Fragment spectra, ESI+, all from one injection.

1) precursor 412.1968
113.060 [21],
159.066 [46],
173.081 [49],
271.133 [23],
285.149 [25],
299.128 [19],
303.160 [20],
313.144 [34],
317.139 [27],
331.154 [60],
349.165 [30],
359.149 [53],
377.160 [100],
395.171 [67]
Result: Likely formula C20H26O8 ([M+NH4]+, ion C20H30NO8+). This scan alone may not settle the call. It comes off at 5.7 min.
Annotated peaks: 113.060: C6H9O2+ | 159.066: C7H11O4+ | 173.081: C8H13O4+ | 271.133: C17H19O3+ (C3H11NO5 lost) | 285.149: C18H21O3+ (C2H9NO5 lost) | 299.128: C18H19O4+ (C2H11NO4 lost) | 303.160: C18H23O4+ (C2H7NO4 lost) | 313.144: C19H21O4+ (CH9NO4 lost) | 317.139: C18H21O5+ (C2H9NO3 lost) | 331.154: C19H23O5+ (CH7NO3 lost) | 349.165: C19H25O6+ (CH5NO2 lost) | 359.149: C20H23O6+ (2 H2O + NH3 lost) | 377.160: C20H25O7+ (H2O + NH3 lost) | 395.171: C20H27O8+ (NH3 lost)

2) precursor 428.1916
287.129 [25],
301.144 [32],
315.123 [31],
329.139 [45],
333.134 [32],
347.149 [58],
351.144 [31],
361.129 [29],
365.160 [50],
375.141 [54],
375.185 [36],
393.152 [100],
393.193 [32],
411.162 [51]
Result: Composition C20H30NO9+; not identified further. It comes off at 5.7 min.
Annotated peaks: 287.129: C17H19O4+ (C3H11NO5 lost) | 301.144: C18H21O4+ (C2H9NO5 lost) | 315.123: C18H19O5+ (C2H11NO4 lost) | 329.139: C19H21O5+ (CH9NO4 lost) | 333.134: C18H21O6+ (C2H9NO3 lost) | 347.149: C19H23O6+ (CH7NO3 lost) | 351.144: C18H23O7+ (C2H7NO2 lost) | 361.129: C19H21O7+ (CH9NO2 lost) | 365.160: C19H25O7+ (CH5NO2 lost)

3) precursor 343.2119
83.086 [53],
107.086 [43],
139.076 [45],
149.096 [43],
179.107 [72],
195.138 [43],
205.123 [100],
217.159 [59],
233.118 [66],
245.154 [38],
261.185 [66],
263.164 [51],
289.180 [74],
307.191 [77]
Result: Likely formula C18H30O6 ([M+H]+, ion C18H31O6+). It comes off at 5.7 min.
Annotated peaks: 83.086: C6H11+ | 107.086: C8H11+ | 139.076: C8H11O2+ | 149.096: C10H13O+ (C8H18O5 lost) | 179.107: C11H15O2+ (C7H16O4 lost) | 195.138: C12H19O2+ (C6H12O4 lost) | 217.159: C15H21O+ (C3H10O5 lost) | 245.154: C16H21O2+ (C2H10O4 lost) | 261.185: C17H25O2+ (CH6O4 lost) | 263.164: C16H23O3+ (C2H8O3 lost) | 289.180: C18H25O3+ (3 H2O lost) | 307.191: C18H27O4+ (2 H2O lost)

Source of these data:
Source given for the study: environmental samples
Acquired on: Q Exactive
Setting: coral reef
Material: reef water dissolved organic matter
Study: Moorea2021 Diel PearlJam Recharge
